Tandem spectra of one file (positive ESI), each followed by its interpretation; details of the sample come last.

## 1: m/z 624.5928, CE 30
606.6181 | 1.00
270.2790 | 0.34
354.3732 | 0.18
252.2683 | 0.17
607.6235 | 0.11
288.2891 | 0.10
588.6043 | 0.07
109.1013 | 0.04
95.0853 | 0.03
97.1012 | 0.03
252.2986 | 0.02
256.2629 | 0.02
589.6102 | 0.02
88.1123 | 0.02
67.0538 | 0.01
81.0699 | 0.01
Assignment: Ion formula probably C39H78NO4+. Some main peaks are unassigned, so the spectrum may be mixed. The spectrum may be mixed. Observed at 18.6 min.

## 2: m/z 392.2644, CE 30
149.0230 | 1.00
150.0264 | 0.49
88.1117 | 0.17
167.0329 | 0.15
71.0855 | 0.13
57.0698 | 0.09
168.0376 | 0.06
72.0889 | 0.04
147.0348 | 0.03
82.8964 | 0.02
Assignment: Ion formula probably C19H38NO7+. Another ion of the same compound would help confirm this. The spectrum may be mixed. Observed at 18.7 min.
Peak formulas, by exact mass: 57.0698 C4H9+ | 71.0855 C5H11+ | 88.1117 C5H14N+ | 149.0230 C8H5O3+ | 167.0329 C8H7O4+

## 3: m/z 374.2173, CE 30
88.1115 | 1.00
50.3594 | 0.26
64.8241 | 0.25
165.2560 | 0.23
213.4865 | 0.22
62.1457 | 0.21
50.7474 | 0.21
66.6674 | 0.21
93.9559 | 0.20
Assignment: Ion formula probably C18H32NO7+. A better scan would help confirm this. Some main peaks are unassigned, so the spectrum may be mixed. The spectrum may be mixed. Observed at 18.7 min.

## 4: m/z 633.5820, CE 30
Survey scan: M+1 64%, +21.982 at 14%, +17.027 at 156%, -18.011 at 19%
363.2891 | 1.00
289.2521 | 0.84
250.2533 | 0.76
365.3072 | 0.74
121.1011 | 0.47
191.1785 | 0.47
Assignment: Ion formula probably C41H77O4+. Observed at 18.6 min.
Peak formulas, by exact mass: 121.1011 C9H13+ | 191.1785 C14H23+ | 289.2521 C20H33O+ | 363.2891 C23H39O3+

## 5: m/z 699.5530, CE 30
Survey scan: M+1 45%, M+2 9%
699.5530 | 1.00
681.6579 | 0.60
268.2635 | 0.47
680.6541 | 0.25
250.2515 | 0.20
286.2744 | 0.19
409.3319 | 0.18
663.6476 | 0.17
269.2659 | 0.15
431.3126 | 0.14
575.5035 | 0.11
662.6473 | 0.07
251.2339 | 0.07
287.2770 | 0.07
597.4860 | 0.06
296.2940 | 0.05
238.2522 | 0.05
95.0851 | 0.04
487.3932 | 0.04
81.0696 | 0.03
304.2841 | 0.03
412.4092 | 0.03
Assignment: Ion formula probably C42H76NaO6+. A better scan would help confirm this. Some main peaks are unassigned, so the spectrum may be mixed. Observed at 18.6 min.

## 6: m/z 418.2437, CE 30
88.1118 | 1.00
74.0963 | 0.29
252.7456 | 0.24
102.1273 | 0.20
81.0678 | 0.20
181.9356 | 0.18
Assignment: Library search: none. Candidate ion formulas, none certain: C20H36NO8+ 0.54. Low-mass fragments fit 102.1273 C6H16N+, 88.1118 C5H14N+, 74.0963 C4H12N+. The spectrum may be mixed. Observed at 18.6 min.

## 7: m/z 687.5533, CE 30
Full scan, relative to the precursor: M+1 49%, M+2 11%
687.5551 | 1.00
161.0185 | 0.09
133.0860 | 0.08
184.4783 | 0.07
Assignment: Composition C41H76NaO6+; not identified further. A better scan would help confirm this. Observed at 18.7 min.

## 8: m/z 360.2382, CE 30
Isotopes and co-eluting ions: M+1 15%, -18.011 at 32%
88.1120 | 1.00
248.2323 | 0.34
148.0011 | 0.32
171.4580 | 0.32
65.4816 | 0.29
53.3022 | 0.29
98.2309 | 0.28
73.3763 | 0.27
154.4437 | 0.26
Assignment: Ion formula probably C18H34NO6+. A better scan would help confirm this. Some main peaks are unassigned, so the spectrum may be mixed. Observed at 18.6 min.

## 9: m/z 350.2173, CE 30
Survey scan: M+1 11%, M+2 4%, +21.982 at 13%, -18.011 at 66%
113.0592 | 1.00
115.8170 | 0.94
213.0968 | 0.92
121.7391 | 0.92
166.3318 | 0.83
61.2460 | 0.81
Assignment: Composition C16H32NO7+; not identified further. A better scan would help confirm this. Some main peaks are unassigned, so the spectrum may be mixed. Observed at 18.7 min.

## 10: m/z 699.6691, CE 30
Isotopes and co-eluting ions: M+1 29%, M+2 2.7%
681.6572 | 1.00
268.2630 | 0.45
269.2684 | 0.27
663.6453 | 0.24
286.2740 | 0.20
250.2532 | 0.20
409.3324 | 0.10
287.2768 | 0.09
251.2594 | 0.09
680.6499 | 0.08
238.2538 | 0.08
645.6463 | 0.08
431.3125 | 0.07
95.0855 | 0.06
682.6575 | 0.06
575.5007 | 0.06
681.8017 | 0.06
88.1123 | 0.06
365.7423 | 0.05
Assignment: Ion formula probably C43H88NO5+. What was isolated is the M+1 isotope of that ion. Observed at 18.6 min.

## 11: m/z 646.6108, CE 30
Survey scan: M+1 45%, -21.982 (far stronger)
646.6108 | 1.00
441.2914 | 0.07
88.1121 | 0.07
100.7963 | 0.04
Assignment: Composition C40H81NNaO3+; not identified further. Another ion of the same compound would help confirm this. Observed at 18.7 min.

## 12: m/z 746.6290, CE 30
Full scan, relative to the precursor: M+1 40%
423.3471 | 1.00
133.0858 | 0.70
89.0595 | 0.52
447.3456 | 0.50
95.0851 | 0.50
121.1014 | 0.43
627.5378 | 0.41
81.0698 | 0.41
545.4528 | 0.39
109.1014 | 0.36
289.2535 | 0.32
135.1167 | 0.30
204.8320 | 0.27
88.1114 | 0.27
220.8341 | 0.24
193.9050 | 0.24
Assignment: Ion formula probably C46H84NO6+. Observed at 18.6 min.
Peak formulas, by exact mass: 81.0698 C6H9+ | 95.0851 C7H11+ | 109.1014 C8H13+ | 121.1014 C9H13+ | 135.1167 C10H15+ | 423.3471 C26H47O4+ | 447.3456 C28H47O4+ | 627.5378 C44H69NO+•

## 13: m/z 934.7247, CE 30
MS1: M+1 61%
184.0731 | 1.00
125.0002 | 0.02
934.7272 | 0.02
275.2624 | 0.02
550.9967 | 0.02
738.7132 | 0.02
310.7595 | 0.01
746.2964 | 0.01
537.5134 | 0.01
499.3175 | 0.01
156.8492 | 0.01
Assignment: C55H101NO8P+; most likely C55H100NO8P as [M+H]+. No structure assigned. Observed at 18.7 min.
Peak formulas, by exact mass: 184.0731 C5H15NO4P+ | 934.7272 precursor

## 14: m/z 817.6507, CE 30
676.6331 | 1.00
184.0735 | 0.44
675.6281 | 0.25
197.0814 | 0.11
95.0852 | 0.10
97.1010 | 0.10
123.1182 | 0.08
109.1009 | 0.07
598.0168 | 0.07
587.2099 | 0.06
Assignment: Composition C46H91NO8P+; not identified further. Class: Glycerophospholipids. What was isolated is the M+1 isotope of that ion. The spectrum may be mixed. Observed at 18.6 min.

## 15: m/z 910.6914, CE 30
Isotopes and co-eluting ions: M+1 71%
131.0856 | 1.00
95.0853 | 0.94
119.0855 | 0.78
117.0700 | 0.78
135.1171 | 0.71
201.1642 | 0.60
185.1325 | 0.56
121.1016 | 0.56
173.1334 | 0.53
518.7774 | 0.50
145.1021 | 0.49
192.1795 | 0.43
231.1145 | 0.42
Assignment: C59H92NO6+; most likely C59H88O6 as [M+NH4]+. No structure assigned. A better scan would help confirm this. Observed at 18.6 min.
Peak formulas, by exact mass: 95.0853 C7H11+ | 117.0700 C9H9+ | 119.0855 C9H11+ | 121.1016 C9H13+ | 131.0856 C10H11+ | 135.1171 C10H15+ | 185.1325 C14H17+ | 201.1642 C15H21+

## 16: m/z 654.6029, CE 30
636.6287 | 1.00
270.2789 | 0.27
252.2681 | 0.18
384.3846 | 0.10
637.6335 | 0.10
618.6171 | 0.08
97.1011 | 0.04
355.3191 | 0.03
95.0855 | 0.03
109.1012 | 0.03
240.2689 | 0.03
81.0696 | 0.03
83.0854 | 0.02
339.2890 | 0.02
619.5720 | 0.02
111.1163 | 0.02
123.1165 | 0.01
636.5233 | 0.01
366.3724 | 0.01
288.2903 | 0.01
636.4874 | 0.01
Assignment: Composition C40H80NO5+; not identified further. Some main peaks are unassigned, so the spectrum may be mixed. The spectrum may be mixed. Observed at 18.7 min.

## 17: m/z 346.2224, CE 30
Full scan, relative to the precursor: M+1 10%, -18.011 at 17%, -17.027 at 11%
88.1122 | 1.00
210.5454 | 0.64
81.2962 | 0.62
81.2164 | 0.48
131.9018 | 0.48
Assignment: Ion formula probably C17H32NO6+. A better scan would help confirm this. Some main peaks are unassigned, so the spectrum may be mixed. Observed at 18.6 min.

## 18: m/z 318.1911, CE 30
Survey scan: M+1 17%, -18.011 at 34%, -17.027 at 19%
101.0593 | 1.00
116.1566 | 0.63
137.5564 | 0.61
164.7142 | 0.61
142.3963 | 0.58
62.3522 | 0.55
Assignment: Ion formula probably C15H28NO6+. A better scan would help confirm this. Some main peaks are unassigned, so the spectrum may be mixed. Observed at 18.6 min.

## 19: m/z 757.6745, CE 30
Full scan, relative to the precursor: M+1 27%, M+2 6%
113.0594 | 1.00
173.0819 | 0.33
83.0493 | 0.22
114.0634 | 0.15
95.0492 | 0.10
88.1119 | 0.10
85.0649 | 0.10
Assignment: Ion formula probably C45H90NO7+. What was isolated is the M+1 isotope of that ion. Observed at 18.6 min.

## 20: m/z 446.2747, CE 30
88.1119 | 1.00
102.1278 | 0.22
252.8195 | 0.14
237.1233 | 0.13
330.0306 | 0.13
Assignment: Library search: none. No formula scored well. Low-mass fragments fit 102.1278 C6H16N+, 88.1119 C5H14N+. The spectrum may be mixed. Observed at 18.7 min.

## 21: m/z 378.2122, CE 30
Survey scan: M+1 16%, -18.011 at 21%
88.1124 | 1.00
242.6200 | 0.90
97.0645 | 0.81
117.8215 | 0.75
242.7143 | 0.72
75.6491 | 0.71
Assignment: Ion formula probably C17H32NO8+. A better scan would help confirm this. Some main peaks are unassigned, so the spectrum may be mixed. Observed at 18.6 min.

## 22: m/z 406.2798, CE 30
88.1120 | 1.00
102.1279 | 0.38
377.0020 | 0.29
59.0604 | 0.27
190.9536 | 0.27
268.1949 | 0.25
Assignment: Ion formula probably C20H40NO7+. A better scan would help confirm this. The spectrum may be mixed. Observed at 18.7 min.
Peak formulas, by exact mass: 88.1120 C5H14N+ | 102.1279 C6H16N+

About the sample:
Source: Caenorhabditis elegans
MS platform: Thermo Orbitrap ID-X Tribrid
Study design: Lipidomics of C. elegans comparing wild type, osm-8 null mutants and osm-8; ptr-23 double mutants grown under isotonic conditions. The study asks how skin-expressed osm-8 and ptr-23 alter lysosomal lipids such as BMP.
Material: whole worms (day 1 adults)
Time: day 1 adult
Medium: NGM plates with OP50, 51 mM NaCl
Method: positive mode lipidomics, C18
Genotype: wild type
Dataset: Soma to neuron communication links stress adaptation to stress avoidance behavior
